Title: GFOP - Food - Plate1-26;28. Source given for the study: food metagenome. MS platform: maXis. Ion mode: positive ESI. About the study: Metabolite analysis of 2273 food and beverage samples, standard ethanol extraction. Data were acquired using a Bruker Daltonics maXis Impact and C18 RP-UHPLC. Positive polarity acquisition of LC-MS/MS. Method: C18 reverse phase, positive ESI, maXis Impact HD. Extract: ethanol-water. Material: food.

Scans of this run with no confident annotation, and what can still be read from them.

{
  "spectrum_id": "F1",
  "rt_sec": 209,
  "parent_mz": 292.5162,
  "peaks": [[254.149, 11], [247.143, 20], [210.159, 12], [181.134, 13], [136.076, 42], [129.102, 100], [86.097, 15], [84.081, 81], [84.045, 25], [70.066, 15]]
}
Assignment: Low-mass fragments fit 86.097 C5H12N+, 84.081 C5H10N+, 84.045 C4H6NO+, 70.066 C4H8N+.

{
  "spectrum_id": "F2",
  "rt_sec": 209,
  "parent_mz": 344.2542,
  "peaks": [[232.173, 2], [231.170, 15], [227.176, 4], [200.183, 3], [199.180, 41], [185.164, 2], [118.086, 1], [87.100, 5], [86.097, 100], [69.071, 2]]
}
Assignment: Tentatively Leu-Ile-Val, CCC(C)C(NC(=O)C(N)CC(C)C)C(=O)NC(C(=O)O)C(C)C or a related isomer (C17H33N3O4, [M+H]+).
Peaks: 86.097 = C5H12N+; 199.180 = C11H23N2O+ loss of C6H11NO3; 227.176 = C12H23N2O2+ loss of C5H11NO2; 231.170 = C11H23N2O3+ loss of C6H11NO
Candidates for C17H33N3O4 [M+H]+, with the chance of each: Ile-Ile-Val, CCC(C)C(N)C(=O)NC(C(=O)NC(C(=O)O)C(C)C)C(C)CC (18%); Leu-Ile-Val, CCC(C)C(NC(=O)C(N)CC(C)C)C(=O)NC(C(=O)O)C(C)C (7%); Ile-Leu-Val, CCC(C)C(N)C(=O)NC(CC(C)C)C(=O)NC(C(=O)O)C(C)C (7%); Leu-Leu-Val, CC(C)CC(N)C(=O)NC(CC(C)C)C(=O)NC(C(=O)O)C(C)C (5%); something else (63%)

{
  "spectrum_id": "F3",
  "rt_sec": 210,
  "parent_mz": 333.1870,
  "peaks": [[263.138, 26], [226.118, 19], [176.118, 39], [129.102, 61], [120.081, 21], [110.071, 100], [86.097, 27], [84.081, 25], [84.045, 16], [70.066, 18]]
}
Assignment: Low-mass fragments fit 120.081 C8H10N+, 86.097 C5H12N+, 84.081 C5H10N+, 84.045 C4H6NO+.

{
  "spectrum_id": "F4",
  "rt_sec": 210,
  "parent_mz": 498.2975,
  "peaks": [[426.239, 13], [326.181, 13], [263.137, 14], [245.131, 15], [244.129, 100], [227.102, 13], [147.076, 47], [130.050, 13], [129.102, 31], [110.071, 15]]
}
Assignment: Low-mass fragments fit 130.050 C5H8NO3+.

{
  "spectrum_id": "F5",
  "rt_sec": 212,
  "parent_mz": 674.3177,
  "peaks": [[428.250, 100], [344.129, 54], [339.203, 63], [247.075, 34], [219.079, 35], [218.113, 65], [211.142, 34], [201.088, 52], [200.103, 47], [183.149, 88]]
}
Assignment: Not annotated.

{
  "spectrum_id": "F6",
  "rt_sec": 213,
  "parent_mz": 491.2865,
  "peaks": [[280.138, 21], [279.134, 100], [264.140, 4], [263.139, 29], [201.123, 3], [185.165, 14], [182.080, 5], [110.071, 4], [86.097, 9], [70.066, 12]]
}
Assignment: Ion formula probably C25H39N4O6+.
Peaks: 70.066 = C4H8N+; 86.097 = C5H12N+; 182.080 = C9H12NO3+; 185.165 = C10H21N2O+; 263.139 = C14H19N2O3+; 279.134 = C14H19N2O4+

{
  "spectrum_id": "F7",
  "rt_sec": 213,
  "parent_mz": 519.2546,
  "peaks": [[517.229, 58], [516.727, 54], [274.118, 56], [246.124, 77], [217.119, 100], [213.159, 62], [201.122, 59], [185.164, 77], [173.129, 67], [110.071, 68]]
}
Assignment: Not annotated.

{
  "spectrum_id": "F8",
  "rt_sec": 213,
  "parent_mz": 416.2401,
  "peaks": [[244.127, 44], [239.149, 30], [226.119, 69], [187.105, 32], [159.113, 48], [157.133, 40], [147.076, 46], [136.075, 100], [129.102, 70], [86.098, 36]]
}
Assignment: Unknown.

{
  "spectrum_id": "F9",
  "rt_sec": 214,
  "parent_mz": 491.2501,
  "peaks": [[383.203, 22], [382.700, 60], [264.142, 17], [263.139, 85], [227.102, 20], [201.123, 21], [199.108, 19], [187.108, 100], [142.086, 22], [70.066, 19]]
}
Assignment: Ion C24H35N4O7+, likely [M+H]+ of C24H34N4O7; structure open. A better scan would help confirm this.
Peaks: 142.086 = C7H12NO2+; 187.108 = C8H15N2O3+; 199.108 = C9H15N2O3+; 201.123 = C9H17N2O3+; 227.102 = C10H15N2O4+; 263.139 = C14H19N2O3+; 383.203 = C18H29N3O6+•
Candidates for C24H34N4O7 [M+H]+, with the chance of each: CC(C)C(N)C(=O)NC(CCC(=O)O)C(=O)N1CCCC1C(=O)NC(Cc1ccccc1)C(=O)O (in silico) (17%); something else (83%)

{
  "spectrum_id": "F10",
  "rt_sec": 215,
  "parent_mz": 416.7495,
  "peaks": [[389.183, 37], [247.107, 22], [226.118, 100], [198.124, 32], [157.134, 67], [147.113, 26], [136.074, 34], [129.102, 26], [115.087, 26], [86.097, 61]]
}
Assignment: Low-mass fragments fit 157.134 C8H17N2O+, 147.113 C6H15N2O2+, 115.087 C5H11N2O+, 86.097 C5H12N+.

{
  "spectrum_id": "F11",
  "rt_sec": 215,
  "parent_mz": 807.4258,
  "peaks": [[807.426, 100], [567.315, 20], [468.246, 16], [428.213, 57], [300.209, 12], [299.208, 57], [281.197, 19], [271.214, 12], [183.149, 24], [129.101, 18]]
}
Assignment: No confident match or formula.

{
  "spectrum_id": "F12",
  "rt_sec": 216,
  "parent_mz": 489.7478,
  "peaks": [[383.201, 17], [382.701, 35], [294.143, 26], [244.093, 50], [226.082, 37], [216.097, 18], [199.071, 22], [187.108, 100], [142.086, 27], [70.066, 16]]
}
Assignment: Low-mass fragments fit 70.066 C4H8N+.

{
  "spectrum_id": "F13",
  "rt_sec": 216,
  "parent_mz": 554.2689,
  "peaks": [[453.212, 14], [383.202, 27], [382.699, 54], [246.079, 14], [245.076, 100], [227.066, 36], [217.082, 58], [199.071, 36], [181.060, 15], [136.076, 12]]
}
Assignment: Low-mass fragments fit 136.076 C8H10NO+.

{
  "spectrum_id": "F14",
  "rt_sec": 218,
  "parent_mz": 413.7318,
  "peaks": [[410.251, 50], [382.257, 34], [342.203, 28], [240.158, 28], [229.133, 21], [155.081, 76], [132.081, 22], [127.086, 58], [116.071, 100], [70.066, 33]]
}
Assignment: Low-mass fragments fit 132.081 C9H10N+, 116.071 C5H10NO2+.

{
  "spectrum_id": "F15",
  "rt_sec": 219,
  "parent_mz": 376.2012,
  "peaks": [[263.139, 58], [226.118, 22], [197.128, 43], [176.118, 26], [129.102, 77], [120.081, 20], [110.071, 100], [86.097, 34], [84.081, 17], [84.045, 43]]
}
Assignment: Low-mass fragments fit 120.081 C8H10N+, 86.097 C5H12N+, 84.081 C5H10N+, 84.045 C4H6NO+.

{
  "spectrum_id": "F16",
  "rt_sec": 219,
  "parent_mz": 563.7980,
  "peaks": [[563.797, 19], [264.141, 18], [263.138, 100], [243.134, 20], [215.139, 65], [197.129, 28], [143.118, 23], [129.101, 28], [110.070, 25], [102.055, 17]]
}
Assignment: Low-mass fragments fit 102.055 C4H8NO2+.

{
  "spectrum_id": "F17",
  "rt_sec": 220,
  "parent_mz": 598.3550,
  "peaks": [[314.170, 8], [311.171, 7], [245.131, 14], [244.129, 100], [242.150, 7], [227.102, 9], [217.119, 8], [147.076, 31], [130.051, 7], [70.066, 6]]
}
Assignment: Ion formula probably C27H48N7O8+.
Peaks: 70.066 = C4H8N+; 130.051 = C5H8NO3+; 147.076 = C5H11N2O3+; 242.150 = C11H20N3O3+; 314.170 = C14H24N3O5+

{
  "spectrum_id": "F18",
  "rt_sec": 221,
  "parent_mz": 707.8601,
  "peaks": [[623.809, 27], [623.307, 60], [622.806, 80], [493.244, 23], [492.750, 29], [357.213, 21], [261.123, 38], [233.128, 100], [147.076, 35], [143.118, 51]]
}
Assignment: Low-mass fragments fit 147.076 C5H11N2O3+.

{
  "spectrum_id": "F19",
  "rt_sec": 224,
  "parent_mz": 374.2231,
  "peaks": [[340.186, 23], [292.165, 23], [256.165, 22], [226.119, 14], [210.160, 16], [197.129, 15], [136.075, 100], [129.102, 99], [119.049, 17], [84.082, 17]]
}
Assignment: Low-mass fragments fit 84.082 C5H10N+.

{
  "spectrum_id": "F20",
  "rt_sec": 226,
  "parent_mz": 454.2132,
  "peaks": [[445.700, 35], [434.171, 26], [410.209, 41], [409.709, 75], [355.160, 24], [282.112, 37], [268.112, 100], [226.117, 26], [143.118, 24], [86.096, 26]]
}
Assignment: Ion formula probably C28H28N3O3+.

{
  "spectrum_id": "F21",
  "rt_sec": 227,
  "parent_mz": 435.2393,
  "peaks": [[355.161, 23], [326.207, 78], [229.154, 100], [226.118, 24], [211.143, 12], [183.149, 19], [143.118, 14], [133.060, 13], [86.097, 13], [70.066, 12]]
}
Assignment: Low-mass fragments fit 86.097 C5H12N+, 70.066 C4H8N+.

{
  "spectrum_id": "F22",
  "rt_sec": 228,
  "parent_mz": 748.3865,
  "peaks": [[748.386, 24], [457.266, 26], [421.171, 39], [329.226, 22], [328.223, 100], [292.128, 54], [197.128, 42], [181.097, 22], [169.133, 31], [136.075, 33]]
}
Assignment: Tentatively CC(C)CC(NC(=O)C(NC(=O)C1CCCN1C(=O)C(CCC(=O)O)NC(=O)C(CCC(N)=O)NC(=O)C(N)Cc1ccc(O)cc1)C(C)C)C(=O)O or a related isomer (C35H53N7O11, [M+H]+).
Peaks: 136.075 = C8H10NO+; 169.133 = C9H17N2O+; 181.097 = C9H13N2O2+; 197.128 = C10H17N2O2+; 748.386 = C35H54N7O11+ (precursor)
Candidates for C35H53N7O11 [M+H]+, with the chance of each: CC(C)CC(NC(=O)C(NC(=O)C1CCCN1C(=O)C(CCC(=O)O)NC(=O)C(CCC(N)=O)NC(=O)C(N)Cc1ccc(O)cc1)C(C)C)C(=O)O (52%); something else (48%)

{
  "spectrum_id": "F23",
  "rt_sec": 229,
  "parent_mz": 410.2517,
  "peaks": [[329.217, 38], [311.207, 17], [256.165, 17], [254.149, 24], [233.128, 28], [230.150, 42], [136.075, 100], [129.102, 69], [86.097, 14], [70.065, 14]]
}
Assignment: Low-mass fragments fit 86.097 C5H12N+, 70.065 C4H8N+.

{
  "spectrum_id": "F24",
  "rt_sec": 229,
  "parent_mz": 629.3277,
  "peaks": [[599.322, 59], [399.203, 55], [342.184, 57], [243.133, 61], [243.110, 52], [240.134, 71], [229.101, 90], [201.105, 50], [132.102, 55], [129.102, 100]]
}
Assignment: Low-mass fragments fit 132.102 C6H14NO2+.

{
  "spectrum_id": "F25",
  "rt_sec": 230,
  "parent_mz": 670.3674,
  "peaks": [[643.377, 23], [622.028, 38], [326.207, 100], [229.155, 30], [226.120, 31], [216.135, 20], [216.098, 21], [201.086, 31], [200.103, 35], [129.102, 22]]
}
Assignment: No annotation.

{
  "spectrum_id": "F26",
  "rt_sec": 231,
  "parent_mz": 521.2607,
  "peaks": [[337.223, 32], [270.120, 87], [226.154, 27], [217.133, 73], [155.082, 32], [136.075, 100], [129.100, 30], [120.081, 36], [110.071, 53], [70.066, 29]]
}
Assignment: Low-mass fragments fit 120.081 C8H10N+, 70.066 C4H8N+.

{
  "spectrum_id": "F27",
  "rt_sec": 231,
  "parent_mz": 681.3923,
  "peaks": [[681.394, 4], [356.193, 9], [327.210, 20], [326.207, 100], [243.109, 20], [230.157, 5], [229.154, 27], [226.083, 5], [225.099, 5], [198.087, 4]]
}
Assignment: Tentatively CCC(C)C(NC(=O)C(CC(N)=O)NC(=O)C(N)CCC(N)=O)C(=O)N1CCCC1C(=O)N1CCCC1C(=O)NC(CC(C)C)C(=O)O or a related isomer (C31H52N8O9, [M+H]+).
Peaks: 198.087 = C8H12N3O3+; 225.099 = C9H13N4O3+; 229.154 = C11H21N2O3+; 681.394 = C31H53N8O9+ (precursor)
Candidates for C31H52N8O9 [M+H]+, with the chance of each: CCC(C)C(NC(=O)C(CC(N)=O)NC(=O)C(N)CCC(N)=O)C(=O)N1CCCC1C(=O)N1CCCC1C(=O)NC(CC(C)C)C(=O)O (15%); something else (85%)

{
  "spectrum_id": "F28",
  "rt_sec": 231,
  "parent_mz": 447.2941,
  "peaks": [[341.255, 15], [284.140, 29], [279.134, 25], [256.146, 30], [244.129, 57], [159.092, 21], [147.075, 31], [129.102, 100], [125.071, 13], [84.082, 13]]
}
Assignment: Low-mass fragments fit 159.092 C10H11N2+, 147.075 C5H11N2O3+, 84.082 C5H10N+.

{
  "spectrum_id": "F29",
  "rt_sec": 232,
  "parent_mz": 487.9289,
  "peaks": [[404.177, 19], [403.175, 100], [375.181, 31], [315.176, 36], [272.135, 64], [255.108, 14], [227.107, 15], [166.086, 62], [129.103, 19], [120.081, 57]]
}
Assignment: Low-mass fragments fit 129.103 C6H13N2O+, 120.081 C8H10N+.

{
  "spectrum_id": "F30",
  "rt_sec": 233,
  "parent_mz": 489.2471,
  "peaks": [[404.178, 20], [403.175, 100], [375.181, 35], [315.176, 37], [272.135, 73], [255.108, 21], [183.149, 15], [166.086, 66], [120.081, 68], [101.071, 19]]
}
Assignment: Low-mass fragments fit 120.081 C8H10N+, 101.071 C4H9N2O+.
